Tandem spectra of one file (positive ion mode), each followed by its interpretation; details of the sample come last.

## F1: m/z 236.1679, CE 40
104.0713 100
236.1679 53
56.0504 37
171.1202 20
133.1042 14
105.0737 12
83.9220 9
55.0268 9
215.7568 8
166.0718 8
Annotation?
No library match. Tentative formulas, best first: C11H26NO2S+ (score 0.66, explains 50%). If C11H26NO2S+: peaks explained: 104.0713 C4H10NO2+, 56.0504 C3H6N+. Retention time: 168 s.

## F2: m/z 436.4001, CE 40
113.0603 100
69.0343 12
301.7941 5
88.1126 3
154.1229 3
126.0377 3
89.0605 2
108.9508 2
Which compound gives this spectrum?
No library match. No confident formula. Fragments with one fitting formula: 113.0603 C6H9O2+, 69.0343 C4H5O+. Retention time: 180 s.

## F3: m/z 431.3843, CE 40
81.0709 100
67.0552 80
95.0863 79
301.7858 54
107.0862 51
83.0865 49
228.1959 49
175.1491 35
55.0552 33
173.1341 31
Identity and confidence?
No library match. No confident formula. Fragments with one fitting formula: 173.1341 C13H17+, 107.0862 C8H11+, 95.0863 C7H11+, 83.0865 C6H11+, 81.0709 C6H9+, 67.0552 C5H7+. Retention time: 179 s.

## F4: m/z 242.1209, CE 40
242.1211 100 C12H20NO2S+ (precursor)
106.0657 60 C7H8N+
196.0794 7 C10H14NOS+
93.0582 7 C6H7N+•
214.0902 6 C10H16NO2S+
165.2054 5
54.0352 4
158.9644 4
Which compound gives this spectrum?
Ion C12H20NO2S+, likely [M+H]+ of C12H19NO2S; structure open. This scan alone may not settle the call. Retention time: 168 s.

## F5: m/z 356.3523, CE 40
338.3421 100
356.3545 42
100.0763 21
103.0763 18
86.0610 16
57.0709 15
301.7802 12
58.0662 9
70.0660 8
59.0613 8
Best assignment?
Tentative composition C22H46NO2+. This scan alone may not settle the call. Retention time: 171 s.

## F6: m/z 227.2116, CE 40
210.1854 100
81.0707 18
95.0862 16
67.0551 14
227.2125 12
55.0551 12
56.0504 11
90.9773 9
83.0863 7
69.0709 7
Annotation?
Ion formula C13H27N2O+; adduct and structure open. Retention time: 177 s.

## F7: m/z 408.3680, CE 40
81.0193 100 CH5O4+
250.1779 86
94.0271 35
221.1751 34 C11H25O4+
266.1725 27
178.1206 14
206.1530 13
236.1631 12
164.1051 10
150.0898 10
Best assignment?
Ion C22H50NO5+, likely [M+NH4]+ of C22H46O5; structure open. The spectrum may be mixed. Retention time: 179 s.
Candidates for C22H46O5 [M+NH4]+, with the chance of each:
2-[2-[2-(2-tetradecoxyethoxy)ethoxy]ethoxy]ethanol, CCCCCCCCCCCCCCOCCOCCOCCOCCO (41%)
something else (59%)

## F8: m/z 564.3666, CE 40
173.0811 100 C8H13O4+
71.0501 75 C4H7O+
99.0451 34 C5H7O2+
392.2914 22
301.8076 17
82.9349 16
89.0602 15
242.8537 14
Identity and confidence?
Tentative composition C28H55NO8P+. Retention time: 176 s.

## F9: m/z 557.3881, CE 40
122.0717 100 C6H8N3+
126.0371 15 C6H8NS+
81.0456 14 C4H5N2+
436.3269 14 C26H46NO2S+
301.7809 3
301.8133 2
343.7883 2
Annotation?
Ion C32H53N4O2S+, likely [M]+ of C32H53N4O2S; structure open. Likely class: Diazines. Retention time: 178 s.
Candidates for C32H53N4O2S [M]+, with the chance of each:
CCCCCCCCC=CCCCCCCCCCC(=O)OCCc1sc[n+](Cc2cnc(C)nc2N)c1C (in silico) (15%)
CCCCCCCCC=CCCCCCCCCCC(=O)Nc1nc(C)ncc1C[n+]1csc(CCO)c1C (in silico) (6%)
something else (79%)

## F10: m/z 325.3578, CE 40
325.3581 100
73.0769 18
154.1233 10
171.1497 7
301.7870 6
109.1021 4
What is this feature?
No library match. No confident formula. Fragments with one fitting formula: 109.1021 C8H13+, 73.0769 C3H9N2+. Retention time: 174 s.

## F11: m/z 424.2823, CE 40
88.1127 100 C5H14N+
89.0608 31
239.1500 29
252.1357 15
301.7935 15
96.9936 13 C4HO3+
133.0865 13
266.1514 12
395.1914 10
222.1291 9
Best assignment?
Tentative composition C22H43KNO4+. Another ion of the same compound would help confirm this. Retention time: 177 s.

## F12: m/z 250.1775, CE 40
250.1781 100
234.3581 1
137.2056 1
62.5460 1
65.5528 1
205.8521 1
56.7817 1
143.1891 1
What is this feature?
Ion formula C13H25NNaO2+; adduct and structure open. Another ion of the same compound would help confirm this. Retention time: 184 s.

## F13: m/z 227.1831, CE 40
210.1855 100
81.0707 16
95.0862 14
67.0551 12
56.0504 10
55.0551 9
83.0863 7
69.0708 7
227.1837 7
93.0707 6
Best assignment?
Ion formula C13H24NO2+; adduct and structure open. The selected precursor is its M+1 isotope peak. The spectrum may be mixed. Retention time: 178 s.

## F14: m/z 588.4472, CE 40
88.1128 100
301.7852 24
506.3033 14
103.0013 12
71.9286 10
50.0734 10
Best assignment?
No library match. Tentative formulas, best first: C32H62NO8+ (score 0.17, explains 35%). Fragments with one fitting formula: 88.1128 C5H14N+. Retention time: 183 s.

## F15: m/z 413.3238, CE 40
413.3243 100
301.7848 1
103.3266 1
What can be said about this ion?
Ion formula C22H46NaO5+; adduct and structure open. Another ion of the same compound would help confirm this. Retention time: 180 s.

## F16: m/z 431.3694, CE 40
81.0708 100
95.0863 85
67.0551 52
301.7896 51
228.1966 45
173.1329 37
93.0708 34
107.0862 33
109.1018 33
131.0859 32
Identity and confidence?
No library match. No confident formula. Fragments with one fitting formula: 131.0859 C10H11+, 109.1018 C8H13+, 107.0862 C8H11+, 95.0863 C7H11+, 93.0708 C7H9+, 81.0708 C6H9+, 67.0551 C5H7+. The spectrum may be mixed. Retention time: 177 s.

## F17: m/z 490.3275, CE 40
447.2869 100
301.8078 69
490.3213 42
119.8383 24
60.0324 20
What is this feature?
Ion formula C23H50NNaO6P+; adduct and structure open. This scan alone may not settle the call. Retention time: 168 s.

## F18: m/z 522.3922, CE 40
522.3945 100 C27H57NO6P+ (precursor)
104.1076 71 C5H14NO+
184.0733 68
86.0971 63 C5H12N+
124.9999 62 C2H6O4P+
60.0818 22 C3H10N+
102.1288 15 C6H16N+
301.7789 11
71.0739 11
88.1130 10 C5H14N+
Identity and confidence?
Probably LPC O-19:1, C27H56NO6P, as [M+H]+. Retention time: 182 s.

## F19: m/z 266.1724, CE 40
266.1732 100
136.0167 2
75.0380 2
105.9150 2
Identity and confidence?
Ion formula C13H25NNaO3+; adduct and structure open. Another ion of the same compound would help confirm this. Retention time: 178 s.

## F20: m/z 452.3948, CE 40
89.0607 100
239.1492 79
133.0866 54
301.8056 21
382.3144 13
57.0707 13 C4H9+
301.7688 12
214.0997 11
142.1195 11
225.2609 10
Best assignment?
Tentatively CCCCCCCCCCCCCCOCCOCCOCCOCCOCCO or a related isomer (C24H50O6, [M+NH4]+). Likely class: Organooxygen compounds. This scan alone may not settle the call. Retention time: 170 s.
Candidates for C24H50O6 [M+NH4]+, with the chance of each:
CCCCCCCCCCCCCCOCCOCCOCCOCCOCCO (50%)
something else (50%)

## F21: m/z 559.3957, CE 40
59.0614 100 C2H7N2+
301.7792 6
183.0833 6
397.3018 6
301.8139 6
333.9701 5
66.9276 5
What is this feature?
Tentative composition C29H55N2O8+. Another ion of the same compound would help confirm this. Retention time: 182 s.

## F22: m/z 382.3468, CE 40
382.3479 100 C27H44N+ (precursor)
81.0708 8 C6H9+
95.0864 7 C7H11+
93.0709 6 C7H9+
160.1124 5 C11H14N+
301.7777 5
336.8286 4
57.0710 4 C4H9+
135.1179 4 C10H15+
Identity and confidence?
Tentative composition C27H44N+. This scan alone may not settle the call. Retention time: 169 s.

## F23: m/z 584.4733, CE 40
89.0606 100 C4H9O2+
133.0863 45 C6H13O3+
57.0710 39 C4H9+
301.7924 34
177.1135 29 C8H17O4+
71.0866 25 C5H11+
371.2275 20
60.0874 9
187.1919 8
What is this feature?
Tentatively CCCCCCCCCCCCCCOCCOCCOCCOCCOCCOCCOCCOCCO or a related isomer (C30H62O9, [M+NH4]+). Likely class: Organooxygen compounds. Retention time: 168 s.
Candidates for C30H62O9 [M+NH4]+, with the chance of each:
CCCCCCCCCCCCCCOCCOCCOCCOCCOCCOCCOCCOCCO (56%)
something else (44%)

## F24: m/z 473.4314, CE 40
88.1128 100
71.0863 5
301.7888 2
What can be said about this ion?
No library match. Tentative formulas, best first: C27H57N2O4+ (score 0.86, explains 63%). If C27H57N2O4+: fragments: 88.1128 C5H14N+, 71.0863 C5H11+. Retention time: 180 s.

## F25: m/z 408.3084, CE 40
81.0193 100 CH5O4+
250.1781 89
221.1758 37 C11H25O4+
94.0271 30 C3H5NNaO+
266.1746 23 C13H25NNaO3+
236.1632 18 C12H23NNaO2+
150.0903 14 C7H13NNaO+
108.0431 12 C4H7NNaO+
136.0741 11 C6H11NNaO+
206.1524 11 C11H21NNaO+
Which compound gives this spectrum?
Tentative composition C22H43NNaO4+. Another ion of the same compound would help confirm this. Retention time: 179 s.

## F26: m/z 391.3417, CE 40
149.0235 100
57.0344 94 C3H5O+
75.0449 92 C3H7O2+
57.0708 89 C4H9+
71.0864 76 C5H11+
113.0605 38 C6H9O2+
85.1020 35 C6H13+
301.7964 27
59.0502 23 C3H7O+
149.0812 22 C6H13O4+
What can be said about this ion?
Ion formula C22H47O5+; adduct and structure open. Likely class: Glycerolipids. Retention time: 179 s.

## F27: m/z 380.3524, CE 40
363.3264 100
81.0707 60 C6H9+
67.0552 58 C5H7+
95.0865 55 C7H11+
89.0604 35
69.0709 35 C5H9+
301.7998 30
57.0709 29 C4H9+
109.1019 27 C8H13+
102.1281 24
Annotation?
Ion formula C24H46NO2+; adduct and structure open. Retention time: 172 s.

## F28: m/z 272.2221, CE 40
209.1901 100
69.0710 79 C5H9+
95.0863 54 C7H11+
97.1022 50 C7H13+
135.1169 44 C10H15+
83.0863 40 C6H11+
55.0553 40 C4H7+
109.1022 37 C8H13+
57.0710 35 C4H9+
67.0553 35 C5H7+
Best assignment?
Ion formula C15H30NO3+; adduct and structure open. Retention time: 183 s.

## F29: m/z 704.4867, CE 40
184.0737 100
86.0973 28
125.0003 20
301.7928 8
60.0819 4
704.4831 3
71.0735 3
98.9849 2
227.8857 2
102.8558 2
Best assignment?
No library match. Tentative formulas, best first: C37H71NO9P+ (score 0.78, explains 73%). If right, neutral C37H70NO9P, [M+H]+. If C37H71NO9P+: peaks explained: 184.0737 C5H15NO4P+, 125.0003 C2H6O4P+, 86.0973 C5H12N+. Retention time: 181 s.

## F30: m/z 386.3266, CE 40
81.0709 100 C6H9+
301.8036 85
95.0864 84 C7H11+
67.0554 71 C5H7+
55.0554 50 C4H7+
353.3302 43
142.1597 41 C9H20N+
83.0865 39 C6H11+
264.2368 35
54.0566 33
Best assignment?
Tentative composition C22H44NO4+. Retention time: 178 s.

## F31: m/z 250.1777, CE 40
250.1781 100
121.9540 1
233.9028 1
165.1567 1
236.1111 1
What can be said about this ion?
Ion formula C13H25NNaO2+; adduct and structure open. Another ion of the same compound would help confirm this. Retention time: 177 s.

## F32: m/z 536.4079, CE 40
104.1077 100 C5H14NO+
536.4096 49 C28H59NO6P+ (precursor)
86.0974 24 C5H12N+
184.0734 19
301.7933 14
60.0819 10 C3H10N+
125.0006 9 C2H6O4P+
78.9790 9
347.7553 9
345.2057 8
Identity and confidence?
Probably LPC O-20:1, C28H58NO6P, as [M+H]+. Retention time: 169 s.

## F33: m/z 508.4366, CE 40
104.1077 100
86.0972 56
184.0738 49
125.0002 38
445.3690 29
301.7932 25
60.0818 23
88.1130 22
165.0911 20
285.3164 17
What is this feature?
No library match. No confident formula. Fragments with one fitting formula: 104.1077 C5H14NO+, 88.1130 C5H14N+, 86.0972 C5H12N+. Retention time: 172 s.

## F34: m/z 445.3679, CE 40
165.0914 100 C10H13O2+
445.3680 16 C29H49O3+ (precursor)
69.0709 14 C5H9+
301.8005 13
81.0710 11 C6H9+
95.0870 9 C7H11+
203.1072 9 C13H15O2+
400.1286 9
109.1027 8 C8H13+
278.7873 8
Identity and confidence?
Tentative composition C29H49O3+. Likely class: Prenol lipids. Retention time: 171 s.

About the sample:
Sample origin: Homo sapiens; Rickettsia parkeri
Instrument: Thermo Q Exactive HF hybrid Orbitrap
Strain: A549
Material: A549 cells
Treatment: Rickettsia parkeri infection
Time: 4 days
Project: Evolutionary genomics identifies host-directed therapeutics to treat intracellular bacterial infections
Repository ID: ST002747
